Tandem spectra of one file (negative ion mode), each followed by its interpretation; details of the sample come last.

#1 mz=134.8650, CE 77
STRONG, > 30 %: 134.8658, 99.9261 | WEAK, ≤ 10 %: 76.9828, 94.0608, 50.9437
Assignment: Reads as inorganic or metal-containing ion. The spectrum may be mixed. Observed at 740 s.

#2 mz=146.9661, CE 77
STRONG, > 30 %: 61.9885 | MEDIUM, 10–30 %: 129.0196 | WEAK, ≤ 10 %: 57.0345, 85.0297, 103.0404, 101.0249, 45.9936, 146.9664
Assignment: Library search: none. No formula scored well. Observed at 740 s.

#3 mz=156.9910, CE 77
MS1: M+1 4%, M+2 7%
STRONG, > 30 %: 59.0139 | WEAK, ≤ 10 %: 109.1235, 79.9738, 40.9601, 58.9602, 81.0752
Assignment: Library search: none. No formula scored well. Neutral losses: H3PO4 to 59.0139. Observed at 741 s.

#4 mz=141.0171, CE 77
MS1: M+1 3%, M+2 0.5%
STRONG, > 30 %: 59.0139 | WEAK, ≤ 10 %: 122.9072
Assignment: Ion formula probably C4H6NaO4-. This ion alone may not settle the call. Observed at 742 s.
Peaks:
  59.0139: C2H3O2-

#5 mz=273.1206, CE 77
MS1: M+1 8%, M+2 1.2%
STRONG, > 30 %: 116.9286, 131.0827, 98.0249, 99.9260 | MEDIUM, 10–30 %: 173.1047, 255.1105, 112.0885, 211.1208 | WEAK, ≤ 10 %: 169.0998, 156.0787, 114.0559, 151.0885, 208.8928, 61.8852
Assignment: Likely formula C10H18N4O5 ([M-H]-, ion C10H17N4O5-). Observed at 744 s.
Peaks:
  98.0249: C4H4NO2-
  112.0885: C5H10N3-
  114.0559: C5H8NO2-
  131.0827: C5H11N2O2-
  151.0885: C8H11N2O-
  156.0787: C6H10N3O2-
  173.1047: C6H13N4O2-
  211.1208: C9H15N4O2-
  255.1105: C10H15N4O4-
Chance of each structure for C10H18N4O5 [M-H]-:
  5-carbamimidamido-2-(3-carboxypropanoylamino)pentanoic acid, NC(N)=NCCCC(NC(=O)CCC(=O)O)C(=O)O: 0.37
  other: 0.63

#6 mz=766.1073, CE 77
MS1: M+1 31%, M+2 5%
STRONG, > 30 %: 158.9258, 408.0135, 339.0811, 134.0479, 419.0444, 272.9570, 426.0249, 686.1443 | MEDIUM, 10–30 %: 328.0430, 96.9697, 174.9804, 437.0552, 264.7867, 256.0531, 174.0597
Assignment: [M-H]- of C21H36N7O16P3S, probably Coenzyme a, CC(C)(COP(=O)(O)OP(=O)(O)OCC1OC(n2cnc3c(N)ncnc32)C(O)C1OP(=O)(O)O)C(O)C(=O)NCCC(=O)NCCS. Observed at 744 s.
Peaks:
  96.9697: H2O4P- dihydrogen phosphate
  134.0479: C5H4N5- deprotonated adenine
  174.0597: C7H12NO2S-
  174.9804: C5H4O5P-
  686.1443: C21H34N7O13P2S-
Chance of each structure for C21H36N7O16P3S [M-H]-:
  Coenzyme a, CC(C)(COP(=O)(O)OP(=O)(O)OCC1OC(n2cnc3c(N)ncnc32)C(O)C1OP(=O)(O)O)C(O)C(=O)NCCC(=O)NCCS: 0.75
  other: 0.25

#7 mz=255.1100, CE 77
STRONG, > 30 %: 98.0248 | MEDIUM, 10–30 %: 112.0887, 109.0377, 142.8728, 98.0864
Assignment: Ion formula probably C10H15N4O4-. The spectrum may be mixed. Observed at 744 s.
Peaks:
  98.0248: C4H4NO2-
  112.0887: C5H10N3-
Chance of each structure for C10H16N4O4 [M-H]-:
  1,4,8,11-tetrazacyclotetradecane-2,5,9,12-tetrone, O=C1CCNC(=O)CNC(=O)CCNC(=O)CN1: 0.14
  other: 0.86

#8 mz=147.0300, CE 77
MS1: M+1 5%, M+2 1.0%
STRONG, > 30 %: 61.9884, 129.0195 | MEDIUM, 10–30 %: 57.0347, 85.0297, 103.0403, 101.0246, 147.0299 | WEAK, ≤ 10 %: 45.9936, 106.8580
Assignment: The ion is C5H7O5-. Likely class: Hydroxy acids and derivatives. Observed at 744 s.
Peaks:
  57.0347: C3H5O-
  85.0297: C4H5O2-
  101.0246: C4H5O3-
  103.0403: C4H7O3-
  129.0195: C5H5O4-
  147.0299: C5H7O5- (precursor)

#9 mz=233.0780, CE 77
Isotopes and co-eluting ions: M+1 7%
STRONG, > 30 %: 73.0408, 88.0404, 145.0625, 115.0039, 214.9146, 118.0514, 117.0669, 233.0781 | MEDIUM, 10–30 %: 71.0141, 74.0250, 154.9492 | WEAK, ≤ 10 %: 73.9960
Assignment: Tentatively Thr-Asp, CC(O)C(N)C(=O)NC(CC(=O)O)C(=O)O or a related isomer (C8H14N2O6, [M-H]-). Observed at 745 s.
Peaks:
  71.0141: C3H3O2-
  73.0408: C2H5N2O-
  74.0250: C2H4NO2-
  88.0404: C3H6NO2-
  115.0039: C4H3O4-
  117.0669: C4H9N2O2-
  118.0514: C4H8NO3-
  145.0625: C5H9N2O3-
  233.0781: C8H13N2O6- (precursor)
Chance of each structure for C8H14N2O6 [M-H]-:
  Thr-Asp, CC(O)C(N)C(=O)NC(CC(=O)O)C(=O)O: 0.52
  other: 0.48

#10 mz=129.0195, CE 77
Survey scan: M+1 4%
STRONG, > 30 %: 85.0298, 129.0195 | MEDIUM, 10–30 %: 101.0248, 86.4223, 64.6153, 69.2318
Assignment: Likely formula C5H6O4 ([M-H]-, ion C5H5O4-). Observed at 746 s.
Peaks:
  85.0298: C4H5O2-
  101.0248: C4H5O3-
  129.0195: C5H5O4- (precursor)
Chance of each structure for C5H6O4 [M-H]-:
  2,5-dioxopentanoic acid, O=CCCC(=O)C(=O)O: 0.10
  Acetylpyruvic acid, CC(=O)CC(=O)C(=O)O: 0.04
  other: 0.86

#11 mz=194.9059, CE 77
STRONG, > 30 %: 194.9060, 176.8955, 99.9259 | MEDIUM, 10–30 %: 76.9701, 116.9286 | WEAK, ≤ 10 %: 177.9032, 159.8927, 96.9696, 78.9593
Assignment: Reads as inorganic or metal-containing ion. Observed at 746 s.

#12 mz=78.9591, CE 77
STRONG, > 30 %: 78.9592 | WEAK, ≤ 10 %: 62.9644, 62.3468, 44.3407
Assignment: Ion formula probably CClO2-. A better scan would help confirm this. Observed at 746 s.

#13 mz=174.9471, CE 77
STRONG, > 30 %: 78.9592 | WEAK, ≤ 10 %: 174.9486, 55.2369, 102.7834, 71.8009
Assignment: Reads as inorganic or metal-containing ion. A better scan would help confirm this. Observed at 747 s.

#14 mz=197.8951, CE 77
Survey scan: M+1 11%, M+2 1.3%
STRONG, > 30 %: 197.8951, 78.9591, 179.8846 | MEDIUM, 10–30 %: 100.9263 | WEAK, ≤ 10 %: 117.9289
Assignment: Reads as inorganic or metal-containing ion. Observed at 747 s.

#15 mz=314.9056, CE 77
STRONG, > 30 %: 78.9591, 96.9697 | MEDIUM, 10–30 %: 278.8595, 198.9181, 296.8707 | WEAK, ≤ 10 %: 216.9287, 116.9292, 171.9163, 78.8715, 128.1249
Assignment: Reads as inorganic or metal-containing ion. Observed at 749 s.

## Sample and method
Source: Escherichia coli
Mass spectrometer: Thermo Orbitrap Exploris 240
Material: bacterial cell pellet
Strain: clinical isolate
Time: 4 h
Treatment: untreated growth control
Dataset: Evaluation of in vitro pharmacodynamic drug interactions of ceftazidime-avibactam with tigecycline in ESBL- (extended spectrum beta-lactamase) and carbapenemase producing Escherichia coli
